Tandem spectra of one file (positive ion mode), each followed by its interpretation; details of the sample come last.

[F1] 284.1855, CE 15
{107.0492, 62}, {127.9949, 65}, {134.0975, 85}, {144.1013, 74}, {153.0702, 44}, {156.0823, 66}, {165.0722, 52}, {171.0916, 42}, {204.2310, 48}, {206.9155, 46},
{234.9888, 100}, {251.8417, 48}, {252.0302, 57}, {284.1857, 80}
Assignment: Ion formula probably C15H26NO4+. This scan alone may not settle the call. Much of the strong signal is not assigned to this ion. RT 207 s.

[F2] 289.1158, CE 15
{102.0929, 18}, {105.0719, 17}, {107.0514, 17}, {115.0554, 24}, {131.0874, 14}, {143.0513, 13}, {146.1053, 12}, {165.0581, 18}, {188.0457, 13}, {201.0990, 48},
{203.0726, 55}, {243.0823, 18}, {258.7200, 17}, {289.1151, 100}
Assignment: Small ions: 115.0554 C9H7+. RT 207 s.

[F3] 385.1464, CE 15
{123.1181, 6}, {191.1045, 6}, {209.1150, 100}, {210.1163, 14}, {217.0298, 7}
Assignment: Ion formula probably C16H26NaO9+. This spectrum alone may not be enough to confirm it. Confidence 0.72. RT 208 s.
Annotated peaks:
  209.1150 = C10H18NaO3+
  191.1045 = C10H16NaO2+
  123.1181 = C9H15+

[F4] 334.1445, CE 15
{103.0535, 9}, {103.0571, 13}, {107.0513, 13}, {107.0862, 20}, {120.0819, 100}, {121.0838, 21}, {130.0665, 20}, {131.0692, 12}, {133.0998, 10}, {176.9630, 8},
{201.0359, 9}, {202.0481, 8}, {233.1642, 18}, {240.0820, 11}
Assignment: Ion C21H20NO3+, likely [M+H]+ of C21H19NO3; structure open. Confidence 0.90. RT 208 s.
Annotated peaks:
  240.0820 = C18H10N+
  131.0692 = C6H11O3+
  130.0665 = C9H8N+
  120.0819 = C8H10N+
  107.0862 = C8H11+
  103.0535 = C8H7+
Ranked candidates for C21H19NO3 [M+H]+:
  CC(=O)NC(Cc1ccccc1)C(=O)Oc1ccc2ccccc2c1: 0.49
  none of these: 0.51

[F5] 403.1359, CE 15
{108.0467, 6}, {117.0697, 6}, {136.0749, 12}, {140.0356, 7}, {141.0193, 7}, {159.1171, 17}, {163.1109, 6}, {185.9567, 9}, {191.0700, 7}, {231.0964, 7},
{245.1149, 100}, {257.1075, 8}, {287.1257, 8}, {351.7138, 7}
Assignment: Ion formula probably C19H24NaO8+. This scan alone may not settle the call. Confidence 0.74. RT 212 s.
Annotated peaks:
  245.1149 = C13H18NaO3+
  191.0700 = C11H11O3+
  159.1171 = C12H15+
  141.0193 = C6H5O4+
  117.0697 = C9H9+

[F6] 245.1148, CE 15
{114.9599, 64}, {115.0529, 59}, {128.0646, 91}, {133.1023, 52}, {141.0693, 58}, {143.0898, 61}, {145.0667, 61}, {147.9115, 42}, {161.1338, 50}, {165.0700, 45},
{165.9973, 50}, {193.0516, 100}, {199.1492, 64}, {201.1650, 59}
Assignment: Ion formula probably C13H18NaO3+. This ion alone may not settle the call. Much of the strong signal is not assigned to this ion. RT 213 s.

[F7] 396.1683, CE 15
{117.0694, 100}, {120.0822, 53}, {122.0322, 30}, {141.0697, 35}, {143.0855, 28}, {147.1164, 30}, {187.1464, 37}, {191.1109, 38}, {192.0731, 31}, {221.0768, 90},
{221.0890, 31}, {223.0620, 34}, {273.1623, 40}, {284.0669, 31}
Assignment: Ion formula probably C16H30NO8S+. This scan alone may not settle the call. Confidence 0.76. RT 213 s.
Annotated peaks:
  223.0620 = C8H15O5S+
  191.1109 = C9H19O2S+
  147.1164 = C11H15+
  143.0855 = C11H11+
  141.0697 = C11H9+
  120.0822 = C8H10N+
  117.0694 = C9H9+

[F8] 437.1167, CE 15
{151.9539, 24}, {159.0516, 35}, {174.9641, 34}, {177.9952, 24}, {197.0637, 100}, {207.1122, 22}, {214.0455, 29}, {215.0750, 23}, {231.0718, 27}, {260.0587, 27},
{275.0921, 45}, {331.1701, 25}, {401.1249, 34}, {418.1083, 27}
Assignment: Not annotated. RT 214 s.

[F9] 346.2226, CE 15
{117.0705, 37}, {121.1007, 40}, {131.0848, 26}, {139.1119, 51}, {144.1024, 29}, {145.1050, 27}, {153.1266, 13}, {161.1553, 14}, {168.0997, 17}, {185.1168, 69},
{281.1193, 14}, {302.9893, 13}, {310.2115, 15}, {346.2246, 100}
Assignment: Small ions: 117.0705 C9H9+. Candidate ion formulas, none certain: C17H32NO6+ (score 0.48, explains 58%). RT 215 s.

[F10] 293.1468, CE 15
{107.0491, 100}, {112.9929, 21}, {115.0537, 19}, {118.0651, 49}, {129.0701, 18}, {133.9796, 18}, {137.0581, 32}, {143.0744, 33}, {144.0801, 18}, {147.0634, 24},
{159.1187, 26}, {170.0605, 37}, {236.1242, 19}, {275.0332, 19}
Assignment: No annotation. RT 216 s.

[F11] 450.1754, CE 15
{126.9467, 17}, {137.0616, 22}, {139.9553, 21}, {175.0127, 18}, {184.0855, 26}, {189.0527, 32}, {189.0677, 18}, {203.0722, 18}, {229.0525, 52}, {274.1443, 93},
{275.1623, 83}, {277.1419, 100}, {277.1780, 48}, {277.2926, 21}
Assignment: Ion C22H28NO9+, likely [M+H]+ of C22H27NO9; structure open. Likely class: Organooxygen compounds. This scan alone may not settle the call. Confidence 0.90. RT 217 s.
Annotated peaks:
  277.1780 = C17H25O3+
  277.1419 = C16H21O4+
  275.1623 = C17H23O3+
  274.1443 = C16H20NO3+
  203.0722 = C12H11O3+
Ranked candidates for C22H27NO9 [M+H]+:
  COc1cc(C=CC=CC(=O)N2CCCC2)ccc1OC1OC(C(=O)O)C(O)C(O)C1O (in silico): 0.17
  none of these: 0.83

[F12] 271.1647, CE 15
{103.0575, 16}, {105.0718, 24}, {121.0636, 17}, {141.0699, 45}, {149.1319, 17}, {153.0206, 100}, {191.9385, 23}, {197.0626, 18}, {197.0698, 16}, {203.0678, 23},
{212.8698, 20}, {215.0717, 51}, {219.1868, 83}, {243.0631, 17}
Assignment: Ion formula probably C13H23N2O4+. This spectrum alone may not be enough to confirm it. Much of the strong signal is not assigned to this ion. The spectrum may be mixed. RT 217 s.

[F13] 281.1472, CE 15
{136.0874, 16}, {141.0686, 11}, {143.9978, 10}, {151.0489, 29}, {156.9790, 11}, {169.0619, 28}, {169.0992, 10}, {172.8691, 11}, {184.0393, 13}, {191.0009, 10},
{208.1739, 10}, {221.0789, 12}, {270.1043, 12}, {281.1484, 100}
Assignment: Ion formula probably C12H22N2NaO4+. This ion alone may not settle the call. RT 219 s.

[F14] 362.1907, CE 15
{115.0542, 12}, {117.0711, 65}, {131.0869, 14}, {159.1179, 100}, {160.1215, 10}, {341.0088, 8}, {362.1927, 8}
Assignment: Small ions: 159.1179 C12H15+, 131.0869 C10H11+, 117.0711 C9H9+, 115.0542 C9H7+. Candidate ion formulas, none certain: C15H28N3O7+ (score 0.10, explains 74%). RT 219 s.

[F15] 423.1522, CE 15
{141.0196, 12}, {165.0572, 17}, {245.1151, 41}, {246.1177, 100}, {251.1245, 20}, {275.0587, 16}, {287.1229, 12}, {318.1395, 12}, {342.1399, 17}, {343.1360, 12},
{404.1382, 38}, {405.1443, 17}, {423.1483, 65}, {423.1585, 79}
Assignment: Ion formula probably C19H26NaO9+. The selected precursor is its M+2 isotope peak. RT 225 s.

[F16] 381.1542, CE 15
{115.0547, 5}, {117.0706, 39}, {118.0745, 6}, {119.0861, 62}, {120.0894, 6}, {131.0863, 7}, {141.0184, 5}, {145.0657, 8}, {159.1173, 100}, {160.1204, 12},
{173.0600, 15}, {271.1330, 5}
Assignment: Ion C19H25O8+, likely [M+H]+ of C19H24O8; structure open. Confidence 0.75. RT 227 s.
Annotated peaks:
  271.1330 = C17H19O3+
  173.0600 = C11H9O2+
  159.1173 = C12H15+
  145.0657 = C10H9O+
  141.0184 = C6H5O4+
  131.0863 = C10H11+
  119.0861 = C9H11+
  117.0706 = C9H9+
  115.0547 = C9H7+

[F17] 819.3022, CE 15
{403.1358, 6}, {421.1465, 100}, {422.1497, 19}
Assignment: Ion formula probably C38H52NaO18+. This ion alone may not settle the call. Confidence 0.73. RT 228 s.

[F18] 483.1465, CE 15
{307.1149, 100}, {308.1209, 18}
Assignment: Ion formula probably C20H28NaO12+. Confidence 0.76. RT 229 s.
Annotated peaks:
  307.1149 = C14H20NaO6+

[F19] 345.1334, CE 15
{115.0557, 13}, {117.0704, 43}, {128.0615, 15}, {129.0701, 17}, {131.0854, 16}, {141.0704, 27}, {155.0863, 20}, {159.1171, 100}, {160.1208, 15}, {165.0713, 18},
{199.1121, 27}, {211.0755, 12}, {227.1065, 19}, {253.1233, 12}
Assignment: Ion C19H21O6+, likely [M+H]+ of C19H20O6; structure open. Confidence 0.74. RT 229 s.
Annotated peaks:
  253.1233 = C17H17O2+
  227.1065 = C15H15O2+
  211.0755 = C14H11O2+
  199.1121 = C14H15O+
  165.0713 = C13H9+
  159.1171 = C12H15+
  155.0863 = C12H11+
  141.0704 = C11H9+
  131.0854 = C10H11+
  129.0701 = C10H9+
  117.0704 = C9H9+
  115.0557 = C9H7+

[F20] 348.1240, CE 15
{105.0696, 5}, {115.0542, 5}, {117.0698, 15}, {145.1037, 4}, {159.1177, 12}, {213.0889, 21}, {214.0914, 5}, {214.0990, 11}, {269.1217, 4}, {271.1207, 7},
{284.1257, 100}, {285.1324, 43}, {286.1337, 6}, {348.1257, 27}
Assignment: Small ions: 159.1177 C12H15+, 117.0698 C9H9+, 115.0542 C9H7+. RT 232 s.

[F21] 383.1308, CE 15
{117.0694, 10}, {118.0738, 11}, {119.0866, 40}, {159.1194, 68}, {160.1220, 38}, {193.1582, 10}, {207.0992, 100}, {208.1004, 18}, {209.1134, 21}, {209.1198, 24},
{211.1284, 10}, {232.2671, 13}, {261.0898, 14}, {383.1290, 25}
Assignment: Ion C16H24NaO9+, likely [M+Na]+ of C16H24O9; structure open. This scan alone may not settle the call. Confidence 0.71. RT 233 s.
Annotated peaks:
  383.1290 = C16H24NaO9+ precursor
  209.1134 = C10H18NaO3+
  207.0992 = C10H16NaO3+
  193.1582 = C13H21O+
  119.0866 = C9H11+
  117.0694 = C9H9+

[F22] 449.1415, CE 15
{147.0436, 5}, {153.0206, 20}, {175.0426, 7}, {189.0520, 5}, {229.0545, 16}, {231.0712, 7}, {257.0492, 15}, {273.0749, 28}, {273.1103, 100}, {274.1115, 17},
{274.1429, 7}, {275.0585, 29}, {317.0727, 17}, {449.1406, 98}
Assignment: Ion C20H26NaO10+, likely [M+Na]+ of C20H26O10; structure open. This scan alone may not settle the call. Confidence 0.74. RT 236 s.
Annotated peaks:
  449.1406 = C20H26NaO10+ precursor
  273.1103 = C14H18NaO4+
  257.0492 = C7H13O10+
  231.0712 = C6H15O9+
  229.0545 = C6H13O9+
  189.0520 = C9H10NaO3+
  147.0436 = C9H7O2+

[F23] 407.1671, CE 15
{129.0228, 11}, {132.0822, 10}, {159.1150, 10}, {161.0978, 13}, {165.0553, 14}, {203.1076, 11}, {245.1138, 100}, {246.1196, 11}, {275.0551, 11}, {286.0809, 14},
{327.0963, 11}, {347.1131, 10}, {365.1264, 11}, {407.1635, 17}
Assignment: Precursor loses C6H10O5 to 245.1138. RT 236 s.

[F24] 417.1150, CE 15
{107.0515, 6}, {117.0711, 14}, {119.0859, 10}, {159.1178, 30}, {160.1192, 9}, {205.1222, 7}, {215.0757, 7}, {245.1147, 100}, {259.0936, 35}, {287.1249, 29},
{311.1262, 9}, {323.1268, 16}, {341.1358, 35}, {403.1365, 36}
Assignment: Ion formula probably C19H22NaO9+. This ion alone may not settle the call. Confidence 0.68. RT 237 s.
Annotated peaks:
  311.1262 = C17H20NaO4+
  287.1249 = C15H20NaO4+
  259.0936 = C13H16NaO4+
  245.1147 = C13H18NaO3+
  215.0757 = C6H15O8+
  205.1222 = C13H17O2+
  159.1178 = C12H15+
  119.0859 = C9H11+
  117.0711 = C9H9+

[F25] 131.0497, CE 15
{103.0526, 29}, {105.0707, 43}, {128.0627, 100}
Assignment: Composition C9H7O+; not identified further. This scan alone may not settle the call. Much of the strong signal is not assigned to this ion. RT 237 s.

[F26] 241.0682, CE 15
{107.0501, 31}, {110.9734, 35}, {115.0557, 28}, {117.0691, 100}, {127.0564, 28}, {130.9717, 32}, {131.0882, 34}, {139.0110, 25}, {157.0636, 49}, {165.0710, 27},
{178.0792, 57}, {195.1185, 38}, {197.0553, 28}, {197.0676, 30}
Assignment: Candidate ion formulas, none certain: C15H13OS+ (score 0.60, explains 49%). Top candidate: [M+H]+ of C15H12OS. Under C15H13OS+: peaks explained: 165.0710 C13H9+, 157.0636 C11H9O+, 117.0691 C9H9+, 115.0557 C9H7+, 107.0501 C7H7O+. RT 241 s.

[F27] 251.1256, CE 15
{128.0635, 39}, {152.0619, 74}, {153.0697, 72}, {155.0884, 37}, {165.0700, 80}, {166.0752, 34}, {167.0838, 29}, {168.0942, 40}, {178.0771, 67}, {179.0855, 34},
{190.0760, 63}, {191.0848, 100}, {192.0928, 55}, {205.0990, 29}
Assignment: Ion formula probably C14H19O4+. This ion alone may not settle the call. Much of the strong signal is not assigned to this ion. RT 242 s.

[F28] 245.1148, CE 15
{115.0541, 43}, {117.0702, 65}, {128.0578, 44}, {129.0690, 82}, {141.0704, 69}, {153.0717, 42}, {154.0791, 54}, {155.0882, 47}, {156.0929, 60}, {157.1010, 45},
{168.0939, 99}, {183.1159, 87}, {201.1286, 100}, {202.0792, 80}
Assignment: Ion formula probably C13H18NaO3+. This ion alone may not settle the call. Confidence 0.70. RT 245 s.
Annotated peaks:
  157.1010 = C12H13+
  141.0704 = C11H9+
  117.0702 = C9H9+
  115.0541 = C9H7+

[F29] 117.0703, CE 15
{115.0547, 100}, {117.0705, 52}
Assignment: Ion formula probably C9H9+. RT 245 s.

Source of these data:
Acquired on: Waters SYNAPT G2-S
